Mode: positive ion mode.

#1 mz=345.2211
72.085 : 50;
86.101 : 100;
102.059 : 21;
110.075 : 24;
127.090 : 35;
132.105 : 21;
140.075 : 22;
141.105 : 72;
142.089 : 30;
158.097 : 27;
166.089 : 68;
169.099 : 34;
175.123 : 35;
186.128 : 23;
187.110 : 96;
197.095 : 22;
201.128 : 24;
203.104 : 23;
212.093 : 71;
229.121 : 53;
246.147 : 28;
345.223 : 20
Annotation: No formula scored well. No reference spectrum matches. Observed at 3.0 min.

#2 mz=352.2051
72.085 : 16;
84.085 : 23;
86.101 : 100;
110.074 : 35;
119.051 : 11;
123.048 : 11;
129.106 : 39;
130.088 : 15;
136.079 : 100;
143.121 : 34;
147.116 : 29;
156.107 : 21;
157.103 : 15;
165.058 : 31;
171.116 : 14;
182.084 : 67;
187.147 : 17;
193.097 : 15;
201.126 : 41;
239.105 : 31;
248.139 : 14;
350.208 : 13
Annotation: By mass alone: 157.103 C12H13+. No formula scored well. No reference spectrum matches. Observed at 2.9 min.

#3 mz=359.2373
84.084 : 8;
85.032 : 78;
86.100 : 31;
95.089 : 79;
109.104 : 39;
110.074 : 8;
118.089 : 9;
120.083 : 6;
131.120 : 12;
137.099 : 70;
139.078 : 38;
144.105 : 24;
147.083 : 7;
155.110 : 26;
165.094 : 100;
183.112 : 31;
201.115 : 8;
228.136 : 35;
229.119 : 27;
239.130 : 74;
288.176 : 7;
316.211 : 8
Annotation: By mass alone: 131.120 C6H15N2O+. No formula scored well. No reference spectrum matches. Observed at 3.0 min.

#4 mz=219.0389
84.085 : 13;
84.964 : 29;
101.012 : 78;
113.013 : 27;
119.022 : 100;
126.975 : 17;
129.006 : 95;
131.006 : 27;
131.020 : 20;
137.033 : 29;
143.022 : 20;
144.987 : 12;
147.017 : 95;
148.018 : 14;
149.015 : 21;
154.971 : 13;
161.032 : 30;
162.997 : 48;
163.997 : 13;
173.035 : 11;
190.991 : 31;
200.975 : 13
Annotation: Losses from the precursor: CH2O2 to 173.035. No formula scored well. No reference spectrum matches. Observed at 0.3 min.

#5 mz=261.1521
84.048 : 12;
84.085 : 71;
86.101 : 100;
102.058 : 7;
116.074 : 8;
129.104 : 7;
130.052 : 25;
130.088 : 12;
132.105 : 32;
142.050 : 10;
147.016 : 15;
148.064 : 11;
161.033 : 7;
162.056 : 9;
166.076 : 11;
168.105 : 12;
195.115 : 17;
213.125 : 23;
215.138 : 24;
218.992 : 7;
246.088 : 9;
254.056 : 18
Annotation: No formula scored well. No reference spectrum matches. Observed at 0.6 min.

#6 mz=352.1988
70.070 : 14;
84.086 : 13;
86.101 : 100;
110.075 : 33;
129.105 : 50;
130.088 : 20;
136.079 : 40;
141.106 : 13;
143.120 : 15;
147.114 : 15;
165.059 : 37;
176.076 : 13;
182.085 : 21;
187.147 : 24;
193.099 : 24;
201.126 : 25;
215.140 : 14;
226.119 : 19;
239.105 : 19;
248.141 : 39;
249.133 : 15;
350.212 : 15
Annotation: By mass alone: 130.088 C6H12NO2+. No formula scored well. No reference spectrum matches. Observed at 2.9 min.

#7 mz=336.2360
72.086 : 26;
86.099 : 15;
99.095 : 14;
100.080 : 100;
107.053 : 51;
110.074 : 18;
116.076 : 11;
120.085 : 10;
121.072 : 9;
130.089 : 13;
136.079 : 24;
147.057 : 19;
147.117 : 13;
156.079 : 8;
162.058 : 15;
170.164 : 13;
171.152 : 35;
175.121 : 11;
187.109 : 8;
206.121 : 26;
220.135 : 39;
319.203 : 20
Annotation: By mass alone: 171.152 C9H19N2O+. No formula scored well. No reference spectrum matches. Observed at 2.8 min.

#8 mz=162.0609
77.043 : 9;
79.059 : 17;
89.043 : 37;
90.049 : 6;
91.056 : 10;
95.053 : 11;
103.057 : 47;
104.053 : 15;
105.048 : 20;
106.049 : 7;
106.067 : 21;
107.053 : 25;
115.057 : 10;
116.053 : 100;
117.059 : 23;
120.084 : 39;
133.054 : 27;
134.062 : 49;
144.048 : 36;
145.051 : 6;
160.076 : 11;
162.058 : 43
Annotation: C6H12NO2S+; most likely C6H11NO2S as [M+H]+. No structure assigned. Confidence 0.85. Observed at 0.8 min.
Peaks:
77.043 C3H9S+
89.043 C4H9S+
103.057 C5H11S+
104.053 C4H10NS+
107.053 C4H11OS+
116.053 C5H10NS+
144.048 C6H10NOS+
162.058 C6H12NO2S+ (precursor)

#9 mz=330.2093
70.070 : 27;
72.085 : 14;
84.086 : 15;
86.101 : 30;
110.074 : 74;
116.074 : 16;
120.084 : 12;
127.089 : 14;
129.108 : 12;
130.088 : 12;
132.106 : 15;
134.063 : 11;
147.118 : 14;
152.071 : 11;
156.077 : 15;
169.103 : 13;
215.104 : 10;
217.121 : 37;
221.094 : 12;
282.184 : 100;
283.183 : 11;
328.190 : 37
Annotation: By mass alone: 169.103 C13H13+, 147.118 C11H15+, 130.088 C6H12NO2+. No formula scored well. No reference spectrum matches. Observed at 2.6 min.

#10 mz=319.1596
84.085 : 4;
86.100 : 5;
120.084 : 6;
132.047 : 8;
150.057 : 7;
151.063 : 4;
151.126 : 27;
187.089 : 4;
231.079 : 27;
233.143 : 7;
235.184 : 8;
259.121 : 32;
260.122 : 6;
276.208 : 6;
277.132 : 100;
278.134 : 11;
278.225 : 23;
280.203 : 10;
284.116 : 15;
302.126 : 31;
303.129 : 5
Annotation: Likely metal adduct ion. Confidence 0.55. Observed at 2.8 min.

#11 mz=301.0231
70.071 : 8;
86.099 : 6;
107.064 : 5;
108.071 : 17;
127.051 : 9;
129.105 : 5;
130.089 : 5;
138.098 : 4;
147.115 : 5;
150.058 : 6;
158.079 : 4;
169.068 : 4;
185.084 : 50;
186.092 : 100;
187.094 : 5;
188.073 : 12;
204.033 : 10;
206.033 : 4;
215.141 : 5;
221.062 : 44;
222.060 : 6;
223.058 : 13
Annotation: Ranked ion formulas (unconfirmed): C12H14ClN2OS2+ (47% of fragment height). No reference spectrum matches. Observed at 1.2 min.

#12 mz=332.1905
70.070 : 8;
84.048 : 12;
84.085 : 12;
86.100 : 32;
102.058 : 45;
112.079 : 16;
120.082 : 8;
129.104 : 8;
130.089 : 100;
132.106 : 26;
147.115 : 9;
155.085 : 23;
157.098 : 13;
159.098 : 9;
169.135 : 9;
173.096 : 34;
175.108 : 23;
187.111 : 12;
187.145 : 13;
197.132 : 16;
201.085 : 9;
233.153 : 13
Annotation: By mass alone: 129.104 C6H13N2O+, 120.082 C8H10N+. No formula scored well. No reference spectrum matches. Observed at 2.4 min.

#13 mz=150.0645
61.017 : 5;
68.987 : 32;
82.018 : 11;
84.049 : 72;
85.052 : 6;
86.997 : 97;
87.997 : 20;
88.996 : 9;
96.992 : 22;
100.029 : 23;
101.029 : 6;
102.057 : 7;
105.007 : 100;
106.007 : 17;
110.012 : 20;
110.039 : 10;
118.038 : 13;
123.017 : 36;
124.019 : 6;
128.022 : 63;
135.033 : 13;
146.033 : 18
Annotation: Losses from the precursor: CH4O to 118.038, C2H7N to 105.007. By mass alone: 102.057 C4H8NO2+. No formula scored well. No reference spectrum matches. Observed at 0.3 min.

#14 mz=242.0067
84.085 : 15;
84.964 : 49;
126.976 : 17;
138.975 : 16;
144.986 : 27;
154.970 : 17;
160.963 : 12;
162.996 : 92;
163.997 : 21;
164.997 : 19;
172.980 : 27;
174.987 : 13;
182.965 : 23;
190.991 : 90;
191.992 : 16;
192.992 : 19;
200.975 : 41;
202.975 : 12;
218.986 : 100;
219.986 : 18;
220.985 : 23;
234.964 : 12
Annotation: Likely inorganic or metal-containing ion. Confidence 0.80. Observed at 0.3 min.

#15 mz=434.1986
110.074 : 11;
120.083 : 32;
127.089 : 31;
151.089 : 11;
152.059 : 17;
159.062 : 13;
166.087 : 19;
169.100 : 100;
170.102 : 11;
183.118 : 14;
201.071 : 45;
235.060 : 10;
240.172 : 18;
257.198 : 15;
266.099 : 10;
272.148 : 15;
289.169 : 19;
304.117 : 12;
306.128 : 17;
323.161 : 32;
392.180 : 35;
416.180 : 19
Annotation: Losses from the precursor: C6H10O5 to 272.148. No formula scored well. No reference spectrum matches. Observed at 0.8 min.

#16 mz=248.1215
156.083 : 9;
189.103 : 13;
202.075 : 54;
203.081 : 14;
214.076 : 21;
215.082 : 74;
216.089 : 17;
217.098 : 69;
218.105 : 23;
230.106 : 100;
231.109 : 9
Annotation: Likely metal adduct ion. Confidence 0.51. Observed at 2.5 min.

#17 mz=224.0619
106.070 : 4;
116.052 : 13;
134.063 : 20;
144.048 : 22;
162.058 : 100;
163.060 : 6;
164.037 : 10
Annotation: Tentative composition C7H14NO5S+. Another ion of the same compound would help confirm this. Confidence 0.55. Observed at 0.6 min.
Peaks:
106.070 C4H12NS+
116.052 C5H10NS+
134.063 C5H12NOS+
144.048 C6H10NOS+
162.058 C6H12NO2S+

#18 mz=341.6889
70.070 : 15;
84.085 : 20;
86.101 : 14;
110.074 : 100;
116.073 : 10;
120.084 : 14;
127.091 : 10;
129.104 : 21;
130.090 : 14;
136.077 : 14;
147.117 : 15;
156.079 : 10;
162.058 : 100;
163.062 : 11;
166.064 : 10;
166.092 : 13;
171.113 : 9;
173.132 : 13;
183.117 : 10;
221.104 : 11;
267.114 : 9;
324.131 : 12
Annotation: By mass alone: 129.104 C6H13N2O+. No formula scored well. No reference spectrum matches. Observed at 2.9 min.

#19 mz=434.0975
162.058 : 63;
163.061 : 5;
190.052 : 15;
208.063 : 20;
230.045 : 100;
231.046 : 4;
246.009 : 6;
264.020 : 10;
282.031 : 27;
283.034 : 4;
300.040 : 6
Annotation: Ranked ion formulas (unconfirmed): C15H21N3O10P+ (97% of fragment height). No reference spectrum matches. Observed at 2.7 min.

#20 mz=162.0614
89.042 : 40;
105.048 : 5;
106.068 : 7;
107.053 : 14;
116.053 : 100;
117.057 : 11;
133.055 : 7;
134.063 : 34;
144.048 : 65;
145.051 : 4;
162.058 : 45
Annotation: C6H12NO2S+; most likely C6H11NO2S as [M+H]+. No structure assigned. Confidence 0.83. Observed at 2.7 min.
Peaks:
89.042 C4H9S+
106.068 C4H12NS+
107.053 C4H11OS+
116.053 C5H10NS+
134.063 C5H12NOS+
144.048 C6H10NOS+
162.058 C6H12NO2S+ (precursor)

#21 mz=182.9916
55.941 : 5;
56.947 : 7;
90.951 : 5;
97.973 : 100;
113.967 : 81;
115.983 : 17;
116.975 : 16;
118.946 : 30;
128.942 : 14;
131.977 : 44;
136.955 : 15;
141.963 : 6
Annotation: Likely inorganic or metal-containing ion. Confidence 0.80. Observed at 0.2 min.

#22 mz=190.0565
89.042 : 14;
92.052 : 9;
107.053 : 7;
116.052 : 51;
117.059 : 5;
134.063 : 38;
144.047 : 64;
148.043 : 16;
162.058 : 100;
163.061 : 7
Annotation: C7H12NO3S+; most likely C7H11NO3S as [M+H]+. No structure assigned. Likely class: Carboxylic acids and derivatives. Confidence 0.91. Observed at 2.7 min.
Candidates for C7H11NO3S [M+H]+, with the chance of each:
CC(NC1CCSC1=O)C(=O)O, p=13%
other, p=87%
Peaks:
89.042 C4H9S+
92.052 C3H10NS+
107.053 C4H11OS+
116.052 C5H10NS+
134.063 C5H12NOS+
144.047 C6H10NOS+
148.043 C5H10NO2S+

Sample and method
Organism: Mus musculus
Acquired on: impact
Study design: Fecal metabolomics of mice infected with Trypanosoma cruzi (Chagas disease model) compared with uninfected mice. Feces were collected repeatedly from before infection up to 90 days post-infection.
Time: day 3 post-infection
Method: LC-MS C18 positive ESI, maXis Impact
Latitude and longitude as deposited: 32.84 N, 117.26 W
Infection phase: post
Extract: 50% methanol
Health: Chagas disease (infected)
Treatment: Trypanosoma cruzi infection (CL+Luc)
Material: feces
Repository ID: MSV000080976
